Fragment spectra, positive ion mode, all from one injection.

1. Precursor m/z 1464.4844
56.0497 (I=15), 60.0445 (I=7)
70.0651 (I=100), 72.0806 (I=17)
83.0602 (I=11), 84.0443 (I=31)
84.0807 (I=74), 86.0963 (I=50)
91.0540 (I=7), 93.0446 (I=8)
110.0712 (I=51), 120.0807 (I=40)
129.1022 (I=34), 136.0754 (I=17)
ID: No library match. Formula: undetermined. Small ions: 136.0754 C8H10NO+, 129.1022 C6H13N2O+, 120.0807 C8H10N+, 110.0712 C5H8N3+, 93.0446 C5H5N2+, 91.0540 C7H7+, 86.0963 C5H12N+, 84.0807 C5H10N+, 84.0443 C4H6NO+, 83.0602 C4H7N2+, 72.0806 C4H10N+, 70.0651 C4H8N+, 60.0445 C2H6NO+, 56.0497 C3H6N+. Elutes at 421 s.

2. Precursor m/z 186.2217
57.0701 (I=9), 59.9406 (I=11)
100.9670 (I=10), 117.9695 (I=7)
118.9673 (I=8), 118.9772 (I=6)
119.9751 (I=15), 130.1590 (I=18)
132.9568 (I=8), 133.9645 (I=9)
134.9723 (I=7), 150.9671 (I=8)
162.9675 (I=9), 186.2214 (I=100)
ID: Composition C12H28N+; not identified further. Elutes at 420 s.

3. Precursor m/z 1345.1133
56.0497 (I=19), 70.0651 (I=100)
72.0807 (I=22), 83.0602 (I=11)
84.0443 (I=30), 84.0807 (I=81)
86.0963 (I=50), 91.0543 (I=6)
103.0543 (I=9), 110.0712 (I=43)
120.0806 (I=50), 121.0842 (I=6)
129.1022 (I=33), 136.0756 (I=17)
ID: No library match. Formula: undetermined. Small ions: 136.0756 C8H10NO+, 129.1022 C6H13N2O+, 120.0806 C8H10N+, 110.0712 C5H8N3+, 103.0543 C8H7+, 91.0543 C7H7+, 86.0963 C5H12N+, 84.0807 C5H10N+, 84.0443 C4H6NO+, 83.0602 C4H7N2+, 72.0807 C4H10N+, 70.0651 C4H8N+, 56.0497 C3H6N+. Elutes at 423 s.

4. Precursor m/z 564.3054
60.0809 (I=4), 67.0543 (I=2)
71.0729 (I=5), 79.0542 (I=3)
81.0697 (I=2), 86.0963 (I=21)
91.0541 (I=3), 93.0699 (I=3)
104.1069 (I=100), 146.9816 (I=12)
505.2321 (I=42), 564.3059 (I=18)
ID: Tentatively the lipid LPC 20:5 (C28H48NO7P, [M+Na]+). (p = 0.51). Elutes at 421 s.
Fragment ions: 86.0963 = C5H12N+ | 104.1069 = C5H14NO+ | 146.9816 = C2H5NaO4P+ | 505.2321 = C25H39NaO7P+ loss of C3H9N | 564.3059 = precursor

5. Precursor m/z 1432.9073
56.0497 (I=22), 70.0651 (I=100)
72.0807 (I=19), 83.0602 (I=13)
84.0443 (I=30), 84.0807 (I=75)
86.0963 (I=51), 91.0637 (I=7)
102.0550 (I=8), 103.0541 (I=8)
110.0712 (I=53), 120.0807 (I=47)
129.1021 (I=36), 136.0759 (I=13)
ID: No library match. Formula: undetermined. Small ions: 136.0759 C8H10NO+, 129.1021 C6H13N2O+, 120.0807 C8H10N+, 110.0712 C5H8N3+, 103.0541 C8H7+, 102.0550 C4H8NO2+, 86.0963 C5H12N+, 84.0807 C5H10N+, 84.0443 C4H6NO+, 83.0602 C4H7N2+, 72.0807 C4H10N+, 70.0651 C4H8N+, 56.0497 C3H6N+. Elutes at 420 s.

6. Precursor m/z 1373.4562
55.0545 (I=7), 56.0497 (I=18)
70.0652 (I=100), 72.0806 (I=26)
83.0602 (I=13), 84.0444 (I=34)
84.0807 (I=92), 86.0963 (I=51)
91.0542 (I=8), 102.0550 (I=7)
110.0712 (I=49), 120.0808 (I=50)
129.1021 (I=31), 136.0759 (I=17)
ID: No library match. Formula: undetermined. Small ions: 136.0759 C8H10NO+, 129.1021 C6H13N2O+, 120.0808 C8H10N+, 110.0712 C5H8N3+, 102.0550 C4H8NO2+, 91.0542 C7H7+, 86.0963 C5H12N+, 84.0807 C5H10N+, 84.0444 C4H6NO+, 83.0602 C4H7N2+, 72.0806 C4H10N+, 70.0652 C4H8N+, 56.0497 C3H6N+, 55.0545 C4H7+. Elutes at 424 s.

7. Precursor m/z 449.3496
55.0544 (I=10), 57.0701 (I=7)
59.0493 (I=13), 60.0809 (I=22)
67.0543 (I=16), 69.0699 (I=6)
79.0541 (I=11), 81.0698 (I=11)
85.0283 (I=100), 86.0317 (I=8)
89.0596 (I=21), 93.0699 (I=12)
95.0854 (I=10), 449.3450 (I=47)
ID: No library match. Formula: undetermined. Small ions: 95.0854 C7H11+, 93.0699 C7H9+, 89.0596 C4H9O2+, 85.0283 C4H5O2+, 81.0698 C6H9+, 79.0541 C6H7+, 69.0699 C5H9+, 67.0543 C5H7+, 60.0809 C3H10N+, 59.0493 C3H7O+, 57.0701 C4H9+, 55.0544 C4H7+. Elutes at 421 s.

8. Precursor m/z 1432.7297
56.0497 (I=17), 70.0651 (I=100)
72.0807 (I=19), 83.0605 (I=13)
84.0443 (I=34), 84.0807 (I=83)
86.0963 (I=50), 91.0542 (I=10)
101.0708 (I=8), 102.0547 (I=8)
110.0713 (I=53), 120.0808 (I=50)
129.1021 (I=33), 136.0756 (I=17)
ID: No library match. Formula: undetermined. Small ions: 136.0756 C8H10NO+, 129.1021 C6H13N2O+, 120.0808 C8H10N+, 110.0713 C5H8N3+, 102.0547 C4H8NO2+, 101.0708 C4H9N2O+, 91.0542 C7H7+, 86.0963 C5H12N+, 84.0807 C5H10N+, 84.0443 C4H6NO+, 83.0605 C4H7N2+, 72.0807 C4H10N+, 70.0651 C4H8N+, 56.0497 C3H6N+. Elutes at 420 s.

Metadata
Organism: Mus musculus
MS platform: Q Exactive
Genotype: wild type
Material: blood serum
Extract: 70% methanol
Data set: BAAT knockout mouse metabolome
Tags: Mouse, bile acid, BAAT
